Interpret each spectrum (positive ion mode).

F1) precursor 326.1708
MZ 85.0635; ab 13
MZ 133.0870; ab 9; label C6H13O3+
MZ 149.0733; ab 11
MZ 160.1002; ab 9
MZ 171.1146; ab 10
MZ 180.1398; ab 14
MZ 196.0533; ab 10
MZ 209.0895; ab 13
MZ 225.1210; ab 8
MZ 236.1671; ab 9
MZ 245.1005; ab 12
MZ 246.1348; ab 8; label C11H20NO5+ (C4H4N2 lost)
MZ 247.1464; ab 10
MZ 253.1611; ab 8
MZ 254.1680; ab 13
MZ 262.1491; ab 10
MZ 263.1454; ab 9
MZ 265.1537; ab 10; label C14H21N2O3+ (CH3NO2 lost)
MZ 268.2359; ab 8
MZ 274.2239; ab 11
MZ 279.9121; ab 12
MZ 280.1674; ab 100; label C14H22N3O3+ (CH2O2 lost)
MZ 281.1711; ab 20
MZ 282.1816; ab 8; label C14H24N3O3+ (CO2 lost)
MZ 293.2821; ab 8
MZ 308.1180; ab 9
MZ 309.8687; ab 11
MZ 326.1707; ab 65; label C15H24N3O5+ precursor
C15H24N3O5+; most likely C15H23N3O5 as [M+H]+. No structure assigned. Class: Carboxylic acids and derivatives. A better scan would help confirm this. Observed at 2.2 min.
Possible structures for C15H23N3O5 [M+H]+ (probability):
O=C(O)CCCCCCCC(=O)NC(Cc1cnc[nH]1)C(=O)O (in silico), p=0.14
other, p=0.86

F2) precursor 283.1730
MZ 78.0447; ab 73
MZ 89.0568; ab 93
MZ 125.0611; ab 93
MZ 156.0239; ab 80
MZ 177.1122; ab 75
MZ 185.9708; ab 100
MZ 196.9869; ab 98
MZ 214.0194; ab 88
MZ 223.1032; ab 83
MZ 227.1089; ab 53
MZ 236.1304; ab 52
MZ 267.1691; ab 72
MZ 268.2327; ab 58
The ion is C12H27O7+. A better scan would help confirm this. Some main peaks are unassigned, so the spectrum may be mixed. Observed at 2.2 min.

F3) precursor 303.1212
MZ 113.0628; ab 10
MZ 122.0317; ab 7
MZ 137.0587; ab 100; label C8H9O2+
MZ 138.0626; ab 11
MZ 151.0384; ab 7; label C8H7O3+
MZ 151.0726; ab 8
MZ 156.0859; ab 11
MZ 163.1074; ab 7
MZ 164.0430; ab 7
MZ 171.1197; ab 7
MZ 179.0740; ab 8
MZ 181.0801; ab 7
MZ 185.1393; ab 8
MZ 190.0484; ab 6
MZ 195.1384; ab 6
MZ 205.0957; ab 7
MZ 209.0606; ab 6; label C14H9O2+ (C3H10O3 lost)
MZ 227.1776; ab 7
MZ 238.0587; ab 8
MZ 239.1242; ab 7
MZ 256.1047; ab 7
MZ 261.0018; ab 10
MZ 269.1318; ab 8
MZ 270.1535; ab 8
MZ 273.1225; ab 7
MZ 279.1009; ab 6
MZ 281.0038; ab 8
MZ 301.1540; ab 6
Tentative composition C17H19O5+. A better scan would help confirm this. Observed at 2.3 min.

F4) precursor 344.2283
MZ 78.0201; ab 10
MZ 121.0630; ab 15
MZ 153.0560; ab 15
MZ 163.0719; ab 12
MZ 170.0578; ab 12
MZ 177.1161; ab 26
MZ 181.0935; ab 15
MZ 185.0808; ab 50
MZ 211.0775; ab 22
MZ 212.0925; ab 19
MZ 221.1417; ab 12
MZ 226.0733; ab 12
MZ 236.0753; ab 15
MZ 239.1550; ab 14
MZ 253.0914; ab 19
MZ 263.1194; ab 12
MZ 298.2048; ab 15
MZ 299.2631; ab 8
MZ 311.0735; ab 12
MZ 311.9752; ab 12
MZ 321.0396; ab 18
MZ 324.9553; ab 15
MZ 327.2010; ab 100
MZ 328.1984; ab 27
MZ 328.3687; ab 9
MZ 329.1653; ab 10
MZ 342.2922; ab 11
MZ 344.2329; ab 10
The ion is C14H34NO8+. A better scan would help confirm this. Observed at 2.3 min.

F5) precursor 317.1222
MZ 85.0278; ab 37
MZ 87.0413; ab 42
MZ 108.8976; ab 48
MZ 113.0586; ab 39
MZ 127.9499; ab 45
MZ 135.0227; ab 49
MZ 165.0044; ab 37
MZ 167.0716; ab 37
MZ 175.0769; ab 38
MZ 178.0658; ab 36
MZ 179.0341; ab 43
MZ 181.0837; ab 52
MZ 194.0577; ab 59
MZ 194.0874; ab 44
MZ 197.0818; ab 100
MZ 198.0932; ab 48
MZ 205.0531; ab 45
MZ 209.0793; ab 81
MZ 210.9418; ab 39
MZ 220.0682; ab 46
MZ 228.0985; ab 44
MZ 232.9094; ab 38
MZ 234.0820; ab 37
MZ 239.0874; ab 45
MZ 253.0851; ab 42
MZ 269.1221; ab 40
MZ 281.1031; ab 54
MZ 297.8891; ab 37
Tentative composition C14H21O8+. A better scan would help confirm this. Some main peaks are unassigned, so the spectrum may be mixed. Observed at 2.4 min.

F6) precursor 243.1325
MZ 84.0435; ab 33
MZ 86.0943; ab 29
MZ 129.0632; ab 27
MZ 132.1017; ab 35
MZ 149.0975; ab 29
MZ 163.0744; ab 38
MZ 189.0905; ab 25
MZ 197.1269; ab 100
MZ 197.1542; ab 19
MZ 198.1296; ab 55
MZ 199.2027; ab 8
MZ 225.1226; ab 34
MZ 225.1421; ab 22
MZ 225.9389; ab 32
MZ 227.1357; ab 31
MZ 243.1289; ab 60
Mass differences fit H2O to 225.1226, CH2O2 to 197.1269. Formula: undetermined. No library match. Observed at 2.4 min.

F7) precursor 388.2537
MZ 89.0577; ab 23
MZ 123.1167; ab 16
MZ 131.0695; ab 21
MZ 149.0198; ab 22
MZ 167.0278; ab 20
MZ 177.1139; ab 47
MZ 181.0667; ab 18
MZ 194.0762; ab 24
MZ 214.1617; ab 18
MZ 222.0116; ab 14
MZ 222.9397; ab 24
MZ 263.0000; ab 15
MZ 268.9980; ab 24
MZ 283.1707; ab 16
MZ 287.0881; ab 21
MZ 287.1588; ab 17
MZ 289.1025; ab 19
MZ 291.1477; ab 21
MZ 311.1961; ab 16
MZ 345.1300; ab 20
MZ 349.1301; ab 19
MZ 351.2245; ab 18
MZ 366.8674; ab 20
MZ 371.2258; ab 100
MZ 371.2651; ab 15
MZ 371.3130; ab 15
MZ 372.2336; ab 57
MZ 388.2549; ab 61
Tentative composition C16H38NO9+. A better scan would help confirm this. Some main peaks are unassigned, so the spectrum may be mixed. Observed at 2.4 min.

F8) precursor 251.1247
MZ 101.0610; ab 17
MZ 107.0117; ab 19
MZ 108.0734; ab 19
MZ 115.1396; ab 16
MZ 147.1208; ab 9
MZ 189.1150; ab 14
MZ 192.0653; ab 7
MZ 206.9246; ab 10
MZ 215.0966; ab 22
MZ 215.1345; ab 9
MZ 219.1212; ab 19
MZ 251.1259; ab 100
Tentative composition C12H20NaO4+. A better scan would help confirm this. Observed at 2.4 min.

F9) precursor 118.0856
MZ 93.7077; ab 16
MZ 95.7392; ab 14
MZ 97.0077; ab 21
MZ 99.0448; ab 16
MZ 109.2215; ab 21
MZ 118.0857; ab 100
Tentative composition C5H12NO2+. A better scan would help confirm this. Observed at 2.5 min.

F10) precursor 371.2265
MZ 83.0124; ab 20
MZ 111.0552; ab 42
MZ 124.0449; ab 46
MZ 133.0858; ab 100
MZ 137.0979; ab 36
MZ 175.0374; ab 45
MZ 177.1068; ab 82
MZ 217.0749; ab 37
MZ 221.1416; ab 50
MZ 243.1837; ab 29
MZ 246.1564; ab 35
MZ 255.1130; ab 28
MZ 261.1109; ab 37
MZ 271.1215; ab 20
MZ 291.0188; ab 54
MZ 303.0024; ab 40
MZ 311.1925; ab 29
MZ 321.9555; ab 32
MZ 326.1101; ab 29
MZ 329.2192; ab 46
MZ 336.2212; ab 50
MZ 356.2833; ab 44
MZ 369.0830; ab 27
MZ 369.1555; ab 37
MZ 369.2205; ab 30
The ion is C16H35O9+. A better scan would help confirm this. Some main peaks are unassigned, so the spectrum may be mixed. Observed at 2.5 min.

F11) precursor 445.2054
MZ 85.0295; ab 6; label C4H5O2+
MZ 105.0681; ab 8
MZ 111.0461; ab 12
MZ 119.0850; ab 7; label C9H11+
MZ 145.0999; ab 6; label C11H13+
MZ 159.0799; ab 7; label C11H11O+
MZ 159.1155; ab 6; label C12H15+
MZ 161.0952; ab 6; label C11H13O+
MZ 161.1305; ab 6
MZ 173.0991; ab 6
MZ 183.1107; ab 6
MZ 187.1078; ab 13
MZ 188.9319; ab 7
MZ 193.0841; ab 12; label C11H13O3+
MZ 194.0928; ab 7
MZ 201.1247; ab 6
MZ 205.0558; ab 9
MZ 214.0860; ab 6
MZ 217.1352; ab 14
MZ 247.1323; ab 30; label C15H19O3+
MZ 265.1435; ab 100; label C15H21O4+
MZ 266.1427; ab 38
MZ 275.1132; ab 6; label C12H19O7+
MZ 283.1548; ab 6; label C15H23O5+
MZ 350.0965; ab 8
MZ 372.2482; ab 6
MZ 409.1790; ab 7
MZ 435.1912; ab 7
Tentatively dihydrophaseic acid 4-O-glucoside, CC(C=CC1(O)C2(C)COC1(C)CC(OC1OC(CO)C(O)C(O)C1O)C2)=CC(=O)O or a related isomer (C21H32O10, [M+H]+). Observed at 2.6 min.
Possible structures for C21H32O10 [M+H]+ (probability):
dihydrophaseic acid 4-O-glucoside, CC(C=CC1(O)C2(C)COC1(C)CC(OC1OC(CO)C(O)C(O)C1O)C2)=CC(=O)O, p=0.59
other, p=0.41

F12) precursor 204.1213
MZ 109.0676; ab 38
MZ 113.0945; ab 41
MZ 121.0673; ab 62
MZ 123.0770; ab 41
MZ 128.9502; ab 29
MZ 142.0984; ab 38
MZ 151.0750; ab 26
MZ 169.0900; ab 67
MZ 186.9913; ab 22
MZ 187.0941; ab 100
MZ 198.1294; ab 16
The ion is C9H18NO4+. A better scan would help confirm this. Some main peaks are unassigned, so the spectrum may be mixed. Observed at 2.6 min.

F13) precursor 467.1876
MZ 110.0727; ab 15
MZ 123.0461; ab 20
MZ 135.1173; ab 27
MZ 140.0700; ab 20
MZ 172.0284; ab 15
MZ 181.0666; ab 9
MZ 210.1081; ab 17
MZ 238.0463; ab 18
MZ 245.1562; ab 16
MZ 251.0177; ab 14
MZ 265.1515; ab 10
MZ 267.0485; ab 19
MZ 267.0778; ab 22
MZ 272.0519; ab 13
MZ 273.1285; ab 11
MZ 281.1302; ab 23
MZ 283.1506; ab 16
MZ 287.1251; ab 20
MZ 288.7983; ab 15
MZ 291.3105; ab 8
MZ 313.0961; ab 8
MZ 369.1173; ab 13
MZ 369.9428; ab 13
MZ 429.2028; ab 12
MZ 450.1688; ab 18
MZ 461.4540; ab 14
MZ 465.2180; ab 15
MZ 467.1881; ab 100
The ion is C21H32NaO10+. This ion alone may not settle the call. Observed at 2.6 min.

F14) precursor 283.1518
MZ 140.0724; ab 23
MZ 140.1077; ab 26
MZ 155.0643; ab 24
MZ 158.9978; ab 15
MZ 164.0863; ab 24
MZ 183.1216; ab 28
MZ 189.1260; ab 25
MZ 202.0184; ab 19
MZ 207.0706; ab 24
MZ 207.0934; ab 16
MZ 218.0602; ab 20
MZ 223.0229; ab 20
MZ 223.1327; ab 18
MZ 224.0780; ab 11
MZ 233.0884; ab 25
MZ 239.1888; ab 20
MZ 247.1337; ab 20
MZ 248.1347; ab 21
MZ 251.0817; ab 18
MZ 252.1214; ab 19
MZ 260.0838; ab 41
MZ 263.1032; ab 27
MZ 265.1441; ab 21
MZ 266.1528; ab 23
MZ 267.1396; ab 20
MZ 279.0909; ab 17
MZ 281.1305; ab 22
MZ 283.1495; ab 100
Mass differences fit C3H9N to 224.0780. By mass alone: 140.1077 C8H14NO+. Formula: undetermined. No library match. Observed at 2.6 min.

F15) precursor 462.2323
MZ 105.0670; ab 8
MZ 124.0848; ab 9
MZ 150.1090; ab 10
MZ 153.0976; ab 13
MZ 168.0855; ab 10; label C5H14NO5+
MZ 169.1025; ab 10; label C13H13+
MZ 183.1212; ab 12
MZ 193.0877; ab 19
MZ 194.0735; ab 9
MZ 212.1099; ab 8
MZ 217.1205; ab 20; label C14H17O2+
MZ 247.1332; ab 9; label C15H19O3+
MZ 248.1379; ab 10
MZ 250.7973; ab 9
MZ 265.1431; ab 100; label C15H21O4+
MZ 266.1515; ab 29
MZ 273.1122; ab 11
MZ 283.1507; ab 8
MZ 292.1323; ab 8
MZ 304.1109; ab 12
MZ 321.1321; ab 9
MZ 337.3048; ab 14
MZ 403.2413; ab 10
MZ 406.1407; ab 8
MZ 424.3405; ab 10
MZ 445.2031; ab 11; label C21H33O10+ (NH3 lost)
MZ 446.2045; ab 10; label C20H32NO10+ (CH4 lost)
MZ 459.7518; ab 10
C21H36NO10+; most likely C21H32O10 as [M+NH4]+. No structure assigned. A better scan would help confirm this. Observed at 2.6 min.
Possible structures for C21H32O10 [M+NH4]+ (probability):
dihydrophaseic acid 4-O-glucoside, CC(C=CC1(O)C2(C)COC1(C)CC(OC1OC(CO)C(O)C(O)C1O)C2)=CC(=O)O, p=0.24
other, p=0.76

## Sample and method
Species: Homo sapiens
Instrument: maXis
Sample: clinical group: healthy; time: week 8.5; treatment: personal products resumed; material: skin swab, Arm; method: C18 positive ESI, maXis Q-TOF
Study: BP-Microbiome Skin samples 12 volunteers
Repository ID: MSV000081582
